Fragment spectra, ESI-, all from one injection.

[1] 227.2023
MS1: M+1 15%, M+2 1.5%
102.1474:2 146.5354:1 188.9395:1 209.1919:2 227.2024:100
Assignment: Likely formula C14H28O2 ([M-H]-, ion C14H27O2-). RT = 8.0 min

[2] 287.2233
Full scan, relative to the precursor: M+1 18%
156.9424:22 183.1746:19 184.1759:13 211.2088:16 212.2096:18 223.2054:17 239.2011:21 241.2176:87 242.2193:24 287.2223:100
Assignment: The ion is C16H31O4-. This scan alone may not settle the call. Estimated probability 0.98. RT = 6.9 min

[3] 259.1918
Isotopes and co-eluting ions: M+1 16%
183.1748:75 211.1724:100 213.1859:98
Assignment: Fragment formulas: 213.1859 C13H25O2-, 183.1748 C12H23O-. The ion is C14H27O4-. Class: Fatty Acyls. Estimated probability 1.00. RT = 6.1 min

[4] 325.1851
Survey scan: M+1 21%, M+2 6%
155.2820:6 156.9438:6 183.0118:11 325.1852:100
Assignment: The ion is C18H29O3S-. This scan alone may not settle the call. RT = 7.1 min

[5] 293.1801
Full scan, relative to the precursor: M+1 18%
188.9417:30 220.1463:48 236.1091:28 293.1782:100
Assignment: The ion is C14H29O4S-. This scan alone may not settle the call. RT = 7.2 min

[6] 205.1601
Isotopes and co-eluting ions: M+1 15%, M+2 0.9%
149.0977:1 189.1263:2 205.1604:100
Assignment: The ion is C14H21O-. This scan alone may not settle the call. RT = 8.3 min

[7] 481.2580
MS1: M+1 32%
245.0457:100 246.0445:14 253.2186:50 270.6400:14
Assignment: The ion is C22H42O9P-. RT = 6.9 min

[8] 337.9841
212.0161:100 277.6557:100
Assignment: Likely multiply charged ion. This ion alone may not settle the call. Estimated probability 0.90. RT = 7.0 min

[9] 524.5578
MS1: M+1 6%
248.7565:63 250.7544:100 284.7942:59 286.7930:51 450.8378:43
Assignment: Likely inorganic or metal-containing ion. Estimated probability 0.80. RT = 6.1 min

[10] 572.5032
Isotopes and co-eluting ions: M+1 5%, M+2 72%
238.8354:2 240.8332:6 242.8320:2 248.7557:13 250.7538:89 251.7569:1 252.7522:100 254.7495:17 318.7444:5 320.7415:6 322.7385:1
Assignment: Likely inorganic or metal-containing ion. Estimated probability 0.80. RT = 6.2 min

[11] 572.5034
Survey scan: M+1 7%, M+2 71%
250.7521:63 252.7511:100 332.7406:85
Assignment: Likely inorganic or metal-containing ion. This scan alone may not settle the call. Estimated probability 0.78. RT = 5.9 min

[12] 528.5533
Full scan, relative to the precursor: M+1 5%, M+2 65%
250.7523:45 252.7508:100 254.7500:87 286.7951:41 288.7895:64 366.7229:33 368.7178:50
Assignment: Likely inorganic or metal-containing ion. Estimated probability 0.80. RT = 6.1 min

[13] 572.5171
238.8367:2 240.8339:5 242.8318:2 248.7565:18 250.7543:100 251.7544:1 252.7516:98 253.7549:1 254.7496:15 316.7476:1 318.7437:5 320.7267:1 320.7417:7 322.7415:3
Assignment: Likely inorganic or metal-containing ion. Estimated probability 0.80. RT = 6.3 min

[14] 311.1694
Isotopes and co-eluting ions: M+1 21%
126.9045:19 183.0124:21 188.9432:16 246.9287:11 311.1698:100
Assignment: Likely formula C17H28O3S ([M-H]-, ion C17H27O3S-). RT = 6.9 min

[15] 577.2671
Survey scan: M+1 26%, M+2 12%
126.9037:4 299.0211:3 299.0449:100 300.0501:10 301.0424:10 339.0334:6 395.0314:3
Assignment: Tentatively the lipid SQMG 16:0 (C25H48O11S, [M+Na-2H]-). This ion alone may not settle the call. Estimated probability 0.67. RT = 7.0 min

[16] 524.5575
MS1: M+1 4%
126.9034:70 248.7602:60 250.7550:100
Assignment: Likely inorganic or metal-containing ion. This scan alone may not settle the call. Estimated probability 0.78. RT = 6.1 min

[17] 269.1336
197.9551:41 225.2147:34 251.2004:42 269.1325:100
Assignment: Likely multiply charged ion. This ion alone may not settle the call. Estimated probability 0.90. RT = 6.8 min

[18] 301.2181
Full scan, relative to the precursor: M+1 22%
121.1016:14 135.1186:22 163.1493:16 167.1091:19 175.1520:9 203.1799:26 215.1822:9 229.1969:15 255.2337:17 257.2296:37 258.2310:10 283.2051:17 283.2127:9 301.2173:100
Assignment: The ion is C20H29O2-. This scan alone may not settle the call. RT = 8.0 min

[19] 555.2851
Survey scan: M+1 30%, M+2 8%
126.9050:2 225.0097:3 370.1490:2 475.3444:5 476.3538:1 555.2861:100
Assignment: The ion is C25H47O11S-. This scan alone may not settle the call. RT = 7.0 min

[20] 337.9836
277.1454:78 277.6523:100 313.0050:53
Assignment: Likely multiply charged ion. This ion alone may not settle the call. Estimated probability 0.90. RT = 7.0 min

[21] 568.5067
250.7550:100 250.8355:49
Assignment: Likely inorganic or metal-containing ion. This scan alone may not settle the call. Estimated probability 0.78. RT = 6.0 min

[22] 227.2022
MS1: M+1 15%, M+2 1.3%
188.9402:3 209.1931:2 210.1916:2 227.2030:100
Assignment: The ion is C14H27O2-. This scan alone may not settle the call. RT = 8.0 min

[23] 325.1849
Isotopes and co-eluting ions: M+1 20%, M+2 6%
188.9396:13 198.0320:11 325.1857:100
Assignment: Ion formula probably C18H29O3S-. This scan alone may not settle the call. RT = 6.9 min

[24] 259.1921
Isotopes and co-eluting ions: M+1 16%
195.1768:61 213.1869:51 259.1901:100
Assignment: The ion is C14H27O4-. This scan alone may not settle the call. RT = 6.0 min

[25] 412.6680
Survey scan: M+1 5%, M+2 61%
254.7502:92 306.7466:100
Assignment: Likely inorganic or metal-containing ion. Estimated probability 0.80. RT = 6.2 min

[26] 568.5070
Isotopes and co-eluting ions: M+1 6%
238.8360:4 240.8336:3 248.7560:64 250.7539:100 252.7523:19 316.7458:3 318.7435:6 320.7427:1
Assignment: Likely inorganic or metal-containing ion. Estimated probability 0.80. RT = 6.2 min

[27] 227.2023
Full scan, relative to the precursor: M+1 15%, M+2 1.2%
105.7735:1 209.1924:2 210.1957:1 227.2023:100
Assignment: The ion is C14H27O2-. This scan alone may not settle the call. RT = 8.0 min

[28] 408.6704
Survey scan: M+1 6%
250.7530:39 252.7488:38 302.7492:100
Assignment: Likely inorganic or metal-containing ion. Estimated probability 0.80. RT = 6.2 min

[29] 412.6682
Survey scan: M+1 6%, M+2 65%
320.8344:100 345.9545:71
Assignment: Likely inorganic or metal-containing ion. This scan alone may not settle the call. Estimated probability 0.78. RT = 6.0 min

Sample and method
Sample origin: Asparagopsis taxiformis
Mass spectrometer: Bruker timsTOF
This injection: extract: crude extract; sampling year: 2023; time: Winter; material: gametophyte thalli; chromatography: Reversed phase; Phenomenex Kinetex C18 (50 x 2.1mm,1.7um); fractiontype: Crude
Data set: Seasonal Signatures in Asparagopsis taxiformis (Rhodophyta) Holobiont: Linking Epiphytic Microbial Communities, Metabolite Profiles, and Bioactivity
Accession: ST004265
